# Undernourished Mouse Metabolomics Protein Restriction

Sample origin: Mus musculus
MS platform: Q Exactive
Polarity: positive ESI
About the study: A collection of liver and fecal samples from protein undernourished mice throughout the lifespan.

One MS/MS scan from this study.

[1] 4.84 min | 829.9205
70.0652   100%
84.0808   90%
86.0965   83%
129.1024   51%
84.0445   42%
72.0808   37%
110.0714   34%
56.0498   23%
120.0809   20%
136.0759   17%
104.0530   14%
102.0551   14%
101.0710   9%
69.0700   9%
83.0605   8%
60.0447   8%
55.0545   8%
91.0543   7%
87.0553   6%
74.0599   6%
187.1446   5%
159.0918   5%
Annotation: Small ions: 136.0759 C8H10NO+, 129.1024 C6H13N2O+, 120.0809 C8H10N+, 110.0714 C5H8N3+, 102.0551 C4H8NO2+, 101.0710 C4H9N2O+, 91.0543 C7H7+, 87.0553 C3H7N2O+, 86.0965 C5H12N+, 84.0808 C5H10N+, 84.0445 C4H6NO+, 83.0605 C4H7N2+, 74.0599 C3H8NO+, 72.0808 C4H10N+, 70.0652 C4H8N+, 69.0700 C5H9+, 60.0447 C2H6NO+, 56.0498 C3H6N+, 55.0545 C4H7+. Commonly read as 136.0759 (tyrosine immonium), 120.0809 (phenylalanine immonium), 110.0714 (histidine immonium), though other structures fit.
